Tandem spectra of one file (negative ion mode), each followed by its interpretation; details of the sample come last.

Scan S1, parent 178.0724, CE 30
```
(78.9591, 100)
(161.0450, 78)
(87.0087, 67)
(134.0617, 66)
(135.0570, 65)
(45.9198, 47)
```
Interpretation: Composition C6H12NO5-; not identified further. This scan alone may not settle the call. Much of the strong signal is not assigned to this ion. The spectrum may be mixed. Elutes at 285 s.

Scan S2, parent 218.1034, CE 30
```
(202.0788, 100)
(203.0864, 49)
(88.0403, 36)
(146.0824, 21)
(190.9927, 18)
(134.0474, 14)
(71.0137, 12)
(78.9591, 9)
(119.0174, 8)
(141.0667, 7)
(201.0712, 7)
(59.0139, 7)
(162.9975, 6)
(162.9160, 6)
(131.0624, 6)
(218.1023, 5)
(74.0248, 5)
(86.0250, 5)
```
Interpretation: Ion C9H16NO5-, likely [M-H]- of C9H17NO5; structure open. Much of the strong signal is not assigned to this ion. The spectrum may be mixed. Elutes at 285 s.

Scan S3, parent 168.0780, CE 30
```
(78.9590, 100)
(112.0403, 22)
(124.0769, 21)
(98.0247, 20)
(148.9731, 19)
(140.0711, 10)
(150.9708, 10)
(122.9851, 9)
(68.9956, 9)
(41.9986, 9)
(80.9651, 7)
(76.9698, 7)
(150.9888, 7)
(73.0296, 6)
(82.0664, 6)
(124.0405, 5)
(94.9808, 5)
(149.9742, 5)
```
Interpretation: Tentative composition C7H10N3O2-. The spectrum may be mixed. Elutes at 285 s.

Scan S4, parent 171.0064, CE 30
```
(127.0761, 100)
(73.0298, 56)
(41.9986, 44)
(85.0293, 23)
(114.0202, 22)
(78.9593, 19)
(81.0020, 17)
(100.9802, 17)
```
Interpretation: Ion C3H8O6P-, likely [M-H]- of C3H9O6P; structure open. Much of the strong signal is not assigned to this ion. The spectrum may be mixed. Elutes at 285 s.

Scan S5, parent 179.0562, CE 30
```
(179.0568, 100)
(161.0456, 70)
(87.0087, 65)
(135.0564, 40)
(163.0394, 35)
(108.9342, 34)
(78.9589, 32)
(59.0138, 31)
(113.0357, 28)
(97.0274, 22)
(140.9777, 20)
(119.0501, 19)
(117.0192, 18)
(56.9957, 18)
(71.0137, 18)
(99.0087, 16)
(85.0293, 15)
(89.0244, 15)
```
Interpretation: [M-H]- of C6H12O6; a weak lead is myo-Inositol, OC1C(O)C(O)C(O)C(O)C1O or something close to it. The spectrum may be mixed. Elutes at 286 s.

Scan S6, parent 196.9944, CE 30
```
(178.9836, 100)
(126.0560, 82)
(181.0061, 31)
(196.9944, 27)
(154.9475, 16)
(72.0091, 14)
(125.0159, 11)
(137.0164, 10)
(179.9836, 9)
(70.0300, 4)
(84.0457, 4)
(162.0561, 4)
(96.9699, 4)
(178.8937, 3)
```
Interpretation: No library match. Formula: undetermined. Neutral losses: H2O to 178.9836. The spectrum may be mixed. Elutes at 286 s.

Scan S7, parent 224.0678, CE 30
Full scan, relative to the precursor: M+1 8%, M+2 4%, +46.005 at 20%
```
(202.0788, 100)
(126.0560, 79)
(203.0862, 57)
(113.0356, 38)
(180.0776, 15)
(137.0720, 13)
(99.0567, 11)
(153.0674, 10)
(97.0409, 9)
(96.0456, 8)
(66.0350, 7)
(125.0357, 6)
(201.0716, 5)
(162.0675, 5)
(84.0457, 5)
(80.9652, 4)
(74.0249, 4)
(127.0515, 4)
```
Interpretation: Tentative composition C9H10N3O4-. Elutes at 286 s.

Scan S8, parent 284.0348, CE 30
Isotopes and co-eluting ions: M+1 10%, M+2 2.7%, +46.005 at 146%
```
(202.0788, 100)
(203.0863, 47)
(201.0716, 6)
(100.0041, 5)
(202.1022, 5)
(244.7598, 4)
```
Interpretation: Composition C10H10N3O5S-; not identified further. This ion alone may not settle the call. Much of the strong signal is not assigned to this ion. Elutes at 286 s.

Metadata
Mass spectrometer: Thermo Orbitrap Exploris 120
Study design: Untargeted metabolomics of wild-type and CRISPR TIGAR-knockout HT-29 Cl.16E goblet-like colon cells grown in bicarbonate-free DMEM with dialyzed serum. The design compares knockout with wild type, three biological replicates each, to see effects on the pentose phosphate pathway.
Run type: pooled QC
This injection: chromatography: HILIC; ACQUITY UPLC BEH Amide (150 x 2.1 mm, 1.7 μm); material: Tumor cells
Title: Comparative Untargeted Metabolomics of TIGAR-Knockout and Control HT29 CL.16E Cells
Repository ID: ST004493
